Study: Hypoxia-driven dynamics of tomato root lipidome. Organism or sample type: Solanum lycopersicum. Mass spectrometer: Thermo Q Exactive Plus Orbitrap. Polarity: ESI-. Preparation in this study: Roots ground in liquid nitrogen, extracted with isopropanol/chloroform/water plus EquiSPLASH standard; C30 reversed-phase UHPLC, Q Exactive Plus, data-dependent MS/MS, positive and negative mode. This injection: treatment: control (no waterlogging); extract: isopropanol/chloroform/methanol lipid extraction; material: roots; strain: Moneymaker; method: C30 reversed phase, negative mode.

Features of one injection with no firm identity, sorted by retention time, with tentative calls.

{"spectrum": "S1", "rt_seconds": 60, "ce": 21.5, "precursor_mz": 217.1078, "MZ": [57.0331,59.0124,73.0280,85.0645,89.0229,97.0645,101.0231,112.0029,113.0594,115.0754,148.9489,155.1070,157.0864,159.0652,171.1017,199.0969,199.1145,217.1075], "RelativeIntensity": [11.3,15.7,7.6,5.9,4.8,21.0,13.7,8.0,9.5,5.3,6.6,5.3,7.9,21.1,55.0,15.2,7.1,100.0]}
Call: Best ion formula, uncertain: C10H17O5-. This ion alone may not settle the call.

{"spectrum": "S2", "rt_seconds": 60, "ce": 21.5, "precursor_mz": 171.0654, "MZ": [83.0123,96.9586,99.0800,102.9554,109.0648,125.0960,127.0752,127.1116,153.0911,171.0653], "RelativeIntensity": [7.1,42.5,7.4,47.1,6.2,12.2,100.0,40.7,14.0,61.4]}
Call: C8H11O4-; most likely C8H12O4 as [M-H]-. No structure assigned. The spectrum may be mixed.

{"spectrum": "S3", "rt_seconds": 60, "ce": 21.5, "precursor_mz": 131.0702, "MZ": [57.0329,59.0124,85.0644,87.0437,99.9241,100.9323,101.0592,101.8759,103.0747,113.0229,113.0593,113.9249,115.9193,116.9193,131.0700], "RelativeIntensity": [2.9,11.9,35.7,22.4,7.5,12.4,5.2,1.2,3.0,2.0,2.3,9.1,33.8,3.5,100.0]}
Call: Neutral losses: CH2O2 to 85.0644. The spectrum may be mixed.

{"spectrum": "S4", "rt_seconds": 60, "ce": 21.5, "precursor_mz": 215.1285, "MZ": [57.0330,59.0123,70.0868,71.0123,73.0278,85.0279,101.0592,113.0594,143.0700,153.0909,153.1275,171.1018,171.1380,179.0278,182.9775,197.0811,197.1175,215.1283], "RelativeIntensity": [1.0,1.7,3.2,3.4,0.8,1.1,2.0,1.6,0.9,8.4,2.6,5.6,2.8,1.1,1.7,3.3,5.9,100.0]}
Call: Fragment formulas: 197.1175 C11H17O3-, 171.1380 C10H19O2-, 171.1018 C9H15O3-. Best ion formula, uncertain: C11H19O4-. The spectrum may be mixed.

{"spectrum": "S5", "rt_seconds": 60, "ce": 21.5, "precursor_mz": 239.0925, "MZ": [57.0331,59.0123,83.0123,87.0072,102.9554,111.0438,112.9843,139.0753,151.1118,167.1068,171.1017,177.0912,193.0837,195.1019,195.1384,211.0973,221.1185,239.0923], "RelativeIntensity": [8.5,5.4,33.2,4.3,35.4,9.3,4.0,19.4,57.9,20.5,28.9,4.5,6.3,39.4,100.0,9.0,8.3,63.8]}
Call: Peaks explained: 211.0973 C11H15O4-, 195.1019 C11H15O3-, 177.0912 C11H13O2-, 167.1068 C10H15O2-, 151.1118 C10H15O-. Best ion formula, uncertain: C12H15O5-. The spectrum may be mixed.

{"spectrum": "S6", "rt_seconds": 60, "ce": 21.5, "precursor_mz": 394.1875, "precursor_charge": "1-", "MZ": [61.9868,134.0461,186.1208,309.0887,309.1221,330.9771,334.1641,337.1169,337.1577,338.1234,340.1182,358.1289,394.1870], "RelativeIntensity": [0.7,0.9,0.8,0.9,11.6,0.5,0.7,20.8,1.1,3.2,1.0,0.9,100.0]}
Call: Best ion formula, uncertain: C20H28NO7-. A better scan would help confirm this.

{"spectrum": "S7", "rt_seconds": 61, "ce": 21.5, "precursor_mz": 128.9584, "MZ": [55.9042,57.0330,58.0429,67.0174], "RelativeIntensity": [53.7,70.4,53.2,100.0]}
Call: Likely inorganic or metal-containing ion. A better scan would help confirm this.

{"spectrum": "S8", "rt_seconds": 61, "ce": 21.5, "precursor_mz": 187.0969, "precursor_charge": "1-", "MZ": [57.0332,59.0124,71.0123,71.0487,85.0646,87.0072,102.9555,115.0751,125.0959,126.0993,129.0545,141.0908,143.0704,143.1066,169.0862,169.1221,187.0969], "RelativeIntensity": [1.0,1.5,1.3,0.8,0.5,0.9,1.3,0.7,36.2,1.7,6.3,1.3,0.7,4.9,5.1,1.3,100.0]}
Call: C9H15O4-; most likely C9H16O4 as [M-H]-. No structure assigned.

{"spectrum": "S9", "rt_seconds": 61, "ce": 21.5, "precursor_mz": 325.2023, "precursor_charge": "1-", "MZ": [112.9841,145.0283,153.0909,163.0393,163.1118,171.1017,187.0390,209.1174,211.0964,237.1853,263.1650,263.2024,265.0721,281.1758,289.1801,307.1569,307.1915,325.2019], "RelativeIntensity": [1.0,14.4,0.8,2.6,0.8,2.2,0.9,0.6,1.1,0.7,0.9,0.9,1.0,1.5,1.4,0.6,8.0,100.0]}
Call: Fragments: 307.1915 C18H27O4-, 163.0393 C9H7O3-. C18H29O5-; most likely C18H30O5 as [M-H]-. No structure assigned.

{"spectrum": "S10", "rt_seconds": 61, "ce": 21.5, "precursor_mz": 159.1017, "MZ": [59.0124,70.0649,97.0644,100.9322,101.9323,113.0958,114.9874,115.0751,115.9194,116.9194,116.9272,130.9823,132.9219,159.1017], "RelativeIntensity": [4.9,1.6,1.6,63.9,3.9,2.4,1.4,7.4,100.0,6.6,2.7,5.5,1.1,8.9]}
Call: Likely inorganic or metal-containing ion. The spectrum may be mixed.

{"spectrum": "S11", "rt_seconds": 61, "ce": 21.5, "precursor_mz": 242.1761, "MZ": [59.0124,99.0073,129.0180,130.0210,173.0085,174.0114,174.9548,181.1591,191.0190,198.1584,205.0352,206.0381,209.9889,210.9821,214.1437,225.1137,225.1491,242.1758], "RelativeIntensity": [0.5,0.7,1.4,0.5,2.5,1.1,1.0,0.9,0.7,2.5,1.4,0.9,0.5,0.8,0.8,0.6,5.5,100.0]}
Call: Best ion formula, uncertain: C13H24NO3-. A better scan would help confirm this.

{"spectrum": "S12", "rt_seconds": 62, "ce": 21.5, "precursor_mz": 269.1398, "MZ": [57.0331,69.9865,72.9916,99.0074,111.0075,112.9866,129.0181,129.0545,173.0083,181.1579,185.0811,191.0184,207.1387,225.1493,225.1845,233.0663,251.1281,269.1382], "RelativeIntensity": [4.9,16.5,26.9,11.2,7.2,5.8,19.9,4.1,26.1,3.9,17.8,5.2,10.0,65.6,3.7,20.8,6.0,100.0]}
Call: Assigned ions: 251.1281 C14H19O4-, 225.1493 C13H21O3-, 207.1387 C13H19O2-, 185.0811 C9H13O4-. The ion is C14H21O5-. The spectrum may be mixed.

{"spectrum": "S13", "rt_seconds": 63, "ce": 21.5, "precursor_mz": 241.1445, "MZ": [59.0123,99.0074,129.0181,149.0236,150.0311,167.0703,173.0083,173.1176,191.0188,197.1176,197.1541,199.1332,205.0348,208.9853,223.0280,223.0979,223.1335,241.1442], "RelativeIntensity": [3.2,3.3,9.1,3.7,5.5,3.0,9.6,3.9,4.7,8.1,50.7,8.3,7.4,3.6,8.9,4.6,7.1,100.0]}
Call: Fragments: 199.1332 C11H19O3-, 197.1541 C12H21O2-, 197.1176 C11H17O3-. Best ion formula, uncertain: C13H21O4-. The spectrum may be mixed.

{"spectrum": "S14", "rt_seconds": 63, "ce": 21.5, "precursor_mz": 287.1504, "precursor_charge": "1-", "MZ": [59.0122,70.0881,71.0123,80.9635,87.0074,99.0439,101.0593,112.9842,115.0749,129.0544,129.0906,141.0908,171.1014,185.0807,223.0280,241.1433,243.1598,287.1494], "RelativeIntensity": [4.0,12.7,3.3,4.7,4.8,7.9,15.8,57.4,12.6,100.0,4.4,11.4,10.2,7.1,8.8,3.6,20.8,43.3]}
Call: Best ion formula, uncertain: C14H23O6-. This ion alone may not settle the call.

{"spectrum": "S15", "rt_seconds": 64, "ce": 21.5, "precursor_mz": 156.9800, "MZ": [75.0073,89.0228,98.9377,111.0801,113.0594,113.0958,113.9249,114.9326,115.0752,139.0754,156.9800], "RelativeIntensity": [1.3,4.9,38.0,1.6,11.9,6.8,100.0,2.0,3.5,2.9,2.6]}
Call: Likely inorganic or metal-containing ion. The spectrum may be mixed.

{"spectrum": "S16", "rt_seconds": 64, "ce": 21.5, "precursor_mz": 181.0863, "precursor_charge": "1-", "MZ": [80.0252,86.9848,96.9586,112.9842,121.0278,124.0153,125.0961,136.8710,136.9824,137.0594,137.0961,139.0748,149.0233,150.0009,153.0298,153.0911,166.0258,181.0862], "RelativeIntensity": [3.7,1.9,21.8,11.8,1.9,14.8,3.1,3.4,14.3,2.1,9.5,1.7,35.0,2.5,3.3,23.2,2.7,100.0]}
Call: Neutral losses: CO to 153.0911. The spectrum may be mixed.

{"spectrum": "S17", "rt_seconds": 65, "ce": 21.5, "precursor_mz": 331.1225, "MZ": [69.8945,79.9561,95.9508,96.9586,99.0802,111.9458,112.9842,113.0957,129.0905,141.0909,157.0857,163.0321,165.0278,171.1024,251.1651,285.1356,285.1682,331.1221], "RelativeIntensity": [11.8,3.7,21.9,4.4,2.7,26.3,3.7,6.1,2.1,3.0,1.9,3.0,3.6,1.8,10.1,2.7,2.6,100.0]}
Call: Peaks explained: 251.1651 C15H23O3-, 171.1024 C9H15O3-. The ion is C15H23O6S-. The spectrum may be mixed.

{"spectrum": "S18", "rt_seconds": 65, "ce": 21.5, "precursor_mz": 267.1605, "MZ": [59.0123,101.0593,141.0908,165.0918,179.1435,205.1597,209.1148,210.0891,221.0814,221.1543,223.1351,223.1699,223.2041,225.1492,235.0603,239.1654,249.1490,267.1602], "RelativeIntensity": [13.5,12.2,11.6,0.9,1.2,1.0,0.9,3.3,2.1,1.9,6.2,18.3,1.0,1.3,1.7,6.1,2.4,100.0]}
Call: Main product ions: 249.1490 C15H21O3-, 239.1654 C14H23O3-, 225.1492 C13H21O3-, 223.1699 C14H23O2-, 221.1543 C14H21O2-, 179.1435 C12H19O-. The ion is C15H23O4-.

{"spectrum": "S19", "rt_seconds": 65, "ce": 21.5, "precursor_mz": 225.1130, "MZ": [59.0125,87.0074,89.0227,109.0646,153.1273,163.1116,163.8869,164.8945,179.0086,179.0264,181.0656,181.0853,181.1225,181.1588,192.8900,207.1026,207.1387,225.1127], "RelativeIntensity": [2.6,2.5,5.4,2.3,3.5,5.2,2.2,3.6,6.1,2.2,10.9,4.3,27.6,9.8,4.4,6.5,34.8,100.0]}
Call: Peaks explained: 207.1026 C12H15O3-, 181.1225 C11H17O2-. Best ion formula, uncertain: C12H17O4-.

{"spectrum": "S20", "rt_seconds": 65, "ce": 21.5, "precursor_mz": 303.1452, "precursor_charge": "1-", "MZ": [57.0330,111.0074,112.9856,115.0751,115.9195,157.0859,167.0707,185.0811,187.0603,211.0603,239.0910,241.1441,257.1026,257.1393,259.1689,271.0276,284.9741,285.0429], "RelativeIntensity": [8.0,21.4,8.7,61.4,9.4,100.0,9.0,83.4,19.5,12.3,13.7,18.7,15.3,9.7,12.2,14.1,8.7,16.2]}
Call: Best ion formula, uncertain: C14H23O7-. This ion alone may not settle the call.

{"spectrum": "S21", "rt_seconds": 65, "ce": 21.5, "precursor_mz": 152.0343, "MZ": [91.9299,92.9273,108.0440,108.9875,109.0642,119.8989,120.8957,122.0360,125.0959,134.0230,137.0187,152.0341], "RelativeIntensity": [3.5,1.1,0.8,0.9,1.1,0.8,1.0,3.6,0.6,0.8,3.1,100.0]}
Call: Neutral losses: H2O to 134.0230, CO2 to 108.0440.

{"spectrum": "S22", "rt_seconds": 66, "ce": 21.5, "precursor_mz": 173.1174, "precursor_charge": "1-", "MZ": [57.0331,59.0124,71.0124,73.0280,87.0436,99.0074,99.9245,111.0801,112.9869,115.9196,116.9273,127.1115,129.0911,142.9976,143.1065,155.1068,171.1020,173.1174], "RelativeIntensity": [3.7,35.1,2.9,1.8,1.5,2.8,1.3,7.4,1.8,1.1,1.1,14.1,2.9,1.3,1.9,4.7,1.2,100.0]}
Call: Neutral losses: H2O to 155.1068, CH2O2 to 127.1115.

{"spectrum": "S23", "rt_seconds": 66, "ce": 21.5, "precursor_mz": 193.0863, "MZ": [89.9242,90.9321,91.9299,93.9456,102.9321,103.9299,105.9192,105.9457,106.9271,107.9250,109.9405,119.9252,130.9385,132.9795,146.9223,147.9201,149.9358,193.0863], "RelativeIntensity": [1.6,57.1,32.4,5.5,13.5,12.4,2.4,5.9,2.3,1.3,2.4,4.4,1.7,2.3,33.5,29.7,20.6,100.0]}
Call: Likely inorganic or metal-containing ion. The spectrum may be mixed.

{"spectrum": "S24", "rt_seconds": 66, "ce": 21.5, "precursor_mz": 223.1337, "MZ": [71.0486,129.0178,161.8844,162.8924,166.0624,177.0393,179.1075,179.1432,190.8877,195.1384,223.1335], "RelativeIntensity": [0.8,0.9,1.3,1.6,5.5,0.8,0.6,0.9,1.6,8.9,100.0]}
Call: The ion is C13H19O3-. A better scan would help confirm this.

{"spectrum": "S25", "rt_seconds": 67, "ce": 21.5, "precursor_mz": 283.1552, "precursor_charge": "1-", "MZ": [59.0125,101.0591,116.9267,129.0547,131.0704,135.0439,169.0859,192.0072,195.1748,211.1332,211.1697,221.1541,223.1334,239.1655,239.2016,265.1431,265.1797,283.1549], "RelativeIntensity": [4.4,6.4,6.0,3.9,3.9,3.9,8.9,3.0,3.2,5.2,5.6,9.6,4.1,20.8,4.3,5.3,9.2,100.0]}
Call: Assigned ions: 239.1655 C14H23O3-, 221.1541 C14H21O2-, 211.1697 C13H23O2-. The ion is C15H23O5-.
